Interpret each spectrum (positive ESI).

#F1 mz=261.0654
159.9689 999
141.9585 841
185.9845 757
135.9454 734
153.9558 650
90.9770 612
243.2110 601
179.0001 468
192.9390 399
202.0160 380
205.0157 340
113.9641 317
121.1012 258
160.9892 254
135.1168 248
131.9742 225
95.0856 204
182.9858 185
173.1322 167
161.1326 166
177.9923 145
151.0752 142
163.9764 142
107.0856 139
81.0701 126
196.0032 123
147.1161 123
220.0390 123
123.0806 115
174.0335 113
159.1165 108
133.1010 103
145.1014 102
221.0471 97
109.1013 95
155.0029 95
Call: Probably not a sample metabolite as such: iron adduct ion, FeC9H19NO4+. The spectrum may be mixed. RT = 1288 s CE 25.

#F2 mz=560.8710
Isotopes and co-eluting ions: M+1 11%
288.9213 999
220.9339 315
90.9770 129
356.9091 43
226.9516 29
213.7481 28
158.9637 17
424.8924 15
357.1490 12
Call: Reads as inorganic or metal-containing ion. RT = 1281 s CE 25.

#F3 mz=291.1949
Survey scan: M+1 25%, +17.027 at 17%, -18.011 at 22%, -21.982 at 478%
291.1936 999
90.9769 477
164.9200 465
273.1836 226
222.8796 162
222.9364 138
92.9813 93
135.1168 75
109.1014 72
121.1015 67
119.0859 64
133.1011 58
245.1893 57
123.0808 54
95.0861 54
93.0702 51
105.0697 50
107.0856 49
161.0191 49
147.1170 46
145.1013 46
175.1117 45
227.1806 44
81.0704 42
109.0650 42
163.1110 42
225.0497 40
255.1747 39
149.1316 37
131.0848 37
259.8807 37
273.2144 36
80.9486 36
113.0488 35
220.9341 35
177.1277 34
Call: Precursor loses CH2O2 to 245.1893. Fragments with one fitting formula: 147.1170 C11H15+, 145.1013 C11H13+, 135.1168 C10H15+, 133.1011 C10H13+, 123.0808 C8H11O+, 121.1015 C9H13+, 119.0859 C9H11+, 109.1014 C8H13+, 109.0650 C7H9O+, 107.0856 C8H11+, 105.0697 C8H9+, 95.0861 C7H11+, 93.0702 C7H9+, 81.0704 C6H9+. RT = 1291 s CE 25.

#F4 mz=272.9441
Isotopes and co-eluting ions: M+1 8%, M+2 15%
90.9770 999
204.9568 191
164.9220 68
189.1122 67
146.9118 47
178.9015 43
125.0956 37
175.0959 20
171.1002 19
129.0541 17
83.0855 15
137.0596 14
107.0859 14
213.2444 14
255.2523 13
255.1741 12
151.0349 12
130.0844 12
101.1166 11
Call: Reads as inorganic or metal-containing ion. RT = 1289 s CE 25.

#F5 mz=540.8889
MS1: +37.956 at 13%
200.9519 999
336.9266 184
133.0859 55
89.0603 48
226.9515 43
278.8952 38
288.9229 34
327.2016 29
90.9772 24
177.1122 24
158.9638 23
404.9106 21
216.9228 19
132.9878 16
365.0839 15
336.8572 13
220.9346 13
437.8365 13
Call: Reads as inorganic or metal-containing ion. RT = 1279 s CE 25.

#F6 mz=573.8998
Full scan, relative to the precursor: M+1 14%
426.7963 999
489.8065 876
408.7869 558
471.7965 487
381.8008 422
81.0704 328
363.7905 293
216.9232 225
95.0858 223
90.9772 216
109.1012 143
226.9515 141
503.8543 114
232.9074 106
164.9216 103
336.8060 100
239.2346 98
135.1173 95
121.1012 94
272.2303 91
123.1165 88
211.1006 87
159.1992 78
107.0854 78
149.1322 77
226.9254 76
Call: Reads as inorganic or metal-containing ion. RT = 1289 s CE 25.

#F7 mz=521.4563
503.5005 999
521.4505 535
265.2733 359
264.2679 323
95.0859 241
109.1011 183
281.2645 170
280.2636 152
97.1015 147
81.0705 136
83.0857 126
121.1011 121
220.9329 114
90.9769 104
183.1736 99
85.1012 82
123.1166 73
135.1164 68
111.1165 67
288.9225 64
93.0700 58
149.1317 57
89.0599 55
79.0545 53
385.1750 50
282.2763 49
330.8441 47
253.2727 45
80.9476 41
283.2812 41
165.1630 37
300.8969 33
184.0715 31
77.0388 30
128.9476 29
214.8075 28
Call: Fragments with one fitting formula: 135.1164 C10H15+, 123.1166 C9H15+, 121.1011 C9H13+, 111.1165 C8H15+, 109.1011 C8H13+, 97.1015 C7H13+, 95.0859 C7H11+, 93.0700 C7H9+, 89.0599 C4H9O2+, 85.1012 C6H13+, 83.0857 C6H11+, 81.0705 C6H9+, 79.0545 C6H7+. The spectrum may be mixed. RT = 1287 s CE 25.

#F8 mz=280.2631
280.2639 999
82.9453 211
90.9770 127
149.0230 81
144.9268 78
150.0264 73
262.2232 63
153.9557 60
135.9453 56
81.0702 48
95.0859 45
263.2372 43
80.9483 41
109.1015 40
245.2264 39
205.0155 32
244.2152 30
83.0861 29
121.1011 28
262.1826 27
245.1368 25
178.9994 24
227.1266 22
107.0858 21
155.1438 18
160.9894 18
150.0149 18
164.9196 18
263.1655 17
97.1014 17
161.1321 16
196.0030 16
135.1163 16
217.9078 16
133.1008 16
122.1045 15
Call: Ion formula probably C18H34NO+. This spectrum alone may not be enough to confirm it. The spectrum may be mixed. RT = 1285 s CE 25.

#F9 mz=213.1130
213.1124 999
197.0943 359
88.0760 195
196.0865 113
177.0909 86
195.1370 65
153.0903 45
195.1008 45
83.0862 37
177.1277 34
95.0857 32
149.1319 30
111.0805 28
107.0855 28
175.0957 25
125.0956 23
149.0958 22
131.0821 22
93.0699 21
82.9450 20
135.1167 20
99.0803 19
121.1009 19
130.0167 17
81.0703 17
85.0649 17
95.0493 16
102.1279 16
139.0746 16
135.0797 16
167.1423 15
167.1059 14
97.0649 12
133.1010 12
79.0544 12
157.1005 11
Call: C12H13N4+; most likely C12H12N4 as [M+H]+. No structure assigned. The spectrum may be mixed. RT = 1290 s CE 25.

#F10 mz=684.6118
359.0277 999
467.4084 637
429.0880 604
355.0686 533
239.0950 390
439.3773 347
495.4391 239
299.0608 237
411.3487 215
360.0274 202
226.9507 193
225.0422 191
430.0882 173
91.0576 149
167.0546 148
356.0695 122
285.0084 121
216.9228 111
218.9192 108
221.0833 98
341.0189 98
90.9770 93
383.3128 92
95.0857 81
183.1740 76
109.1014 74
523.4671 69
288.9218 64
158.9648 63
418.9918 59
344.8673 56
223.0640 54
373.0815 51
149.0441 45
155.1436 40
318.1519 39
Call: Reads as siloxane background ion. The spectrum may be mixed. RT = 1283 s CE 25.

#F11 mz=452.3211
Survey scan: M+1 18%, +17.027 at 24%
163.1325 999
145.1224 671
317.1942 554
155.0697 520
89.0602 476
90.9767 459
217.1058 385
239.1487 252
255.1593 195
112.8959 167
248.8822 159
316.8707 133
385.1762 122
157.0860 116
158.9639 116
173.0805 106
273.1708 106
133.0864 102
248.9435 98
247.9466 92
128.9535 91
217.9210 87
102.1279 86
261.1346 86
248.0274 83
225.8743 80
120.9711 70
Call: Likely Bis[2-(2-butoxyethoxy)ethyl] hexandioate, CCCCOCCOCCOC(=O)CCCCC(=O)OCCOCCOCCCC or a close isomer (C22H42O8, [M+NH4]+). RT = 1284 s CE 25.
Ranked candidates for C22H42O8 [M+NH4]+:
Bis[2-(2-butoxyethoxy)ethyl] hexandioate, CCCCOCCOCCOC(=O)CCCCC(=O)OCCOCCOCCCC (0.33)
bis[2-(2-butoxyethoxy)ethyl] 2-propylpropanedioate, CCCCOCCOCCOC(=O)C(CCC)C(=O)OCCOCCOCCCC (0.04)
bis[2-[2-(2-methylpropoxy)ethoxy]ethyl] hexanedioate, CC(C)COCCOCCOC(=O)CCCCC(=O)OCCOCCOCC(C)C (0.04)
bis[2-(2-butoxyethoxy)ethyl] 3-methylpentanedioate, CCCCOCCOCCOC(=O)CC(C)CC(=O)OCCOCCOCCCC (0.03)
something else (0.56)
Assigned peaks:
m/z 89.0602 C4H9O2+
m/z 133.0864 C6H13O3+
m/z 145.1224 C8H17O2+
m/z 155.0697 C8H11O3+
m/z 157.0860 C8H13O3+
m/z 163.1325 C8H19O3+
m/z 173.0805 C8H13O4+
m/z 239.1487 C10H23O6+

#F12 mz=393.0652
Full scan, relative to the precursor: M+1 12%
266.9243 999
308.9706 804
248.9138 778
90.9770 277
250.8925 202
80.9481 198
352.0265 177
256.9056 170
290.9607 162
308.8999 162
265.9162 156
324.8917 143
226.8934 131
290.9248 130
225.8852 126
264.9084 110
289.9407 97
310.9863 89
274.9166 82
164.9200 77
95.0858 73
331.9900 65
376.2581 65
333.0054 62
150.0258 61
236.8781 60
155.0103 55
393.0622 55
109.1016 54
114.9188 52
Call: Reads as inorganic or metal-containing ion. RT = 1290 s CE 25.

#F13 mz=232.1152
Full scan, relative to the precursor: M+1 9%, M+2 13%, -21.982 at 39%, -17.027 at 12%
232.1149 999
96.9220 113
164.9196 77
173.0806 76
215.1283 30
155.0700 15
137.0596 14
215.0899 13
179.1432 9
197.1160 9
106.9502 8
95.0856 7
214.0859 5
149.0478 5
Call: Precursor loses NH3 to 215.0899. Fragments with one fitting formula: 95.0856 C7H11+. RT = 1281 s CE 25.

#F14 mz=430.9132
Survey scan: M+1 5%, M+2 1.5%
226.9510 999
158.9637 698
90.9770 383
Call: Reads as inorganic or metal-containing ion. RT = 1280 s CE 25.

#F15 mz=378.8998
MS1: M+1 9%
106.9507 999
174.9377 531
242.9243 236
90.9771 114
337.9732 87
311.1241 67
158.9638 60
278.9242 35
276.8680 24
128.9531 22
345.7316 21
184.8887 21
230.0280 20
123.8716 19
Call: Reads as inorganic or metal-containing ion. RT = 1279 s CE 25.

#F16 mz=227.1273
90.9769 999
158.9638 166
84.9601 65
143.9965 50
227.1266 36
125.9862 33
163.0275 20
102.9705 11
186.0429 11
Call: Ion formula probably C12H19O4+. Possibly formed in the source. Some main peaks are unassigned, so the spectrum may be mixed. The spectrum may be mixed. RT = 1288 s CE 25.

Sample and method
Organism: Homo sapiens
Acquired on: ABI Sciex 6600 TripleTOF
Genotype: circLARP2 knockout
Material: Cultured cells
Strain: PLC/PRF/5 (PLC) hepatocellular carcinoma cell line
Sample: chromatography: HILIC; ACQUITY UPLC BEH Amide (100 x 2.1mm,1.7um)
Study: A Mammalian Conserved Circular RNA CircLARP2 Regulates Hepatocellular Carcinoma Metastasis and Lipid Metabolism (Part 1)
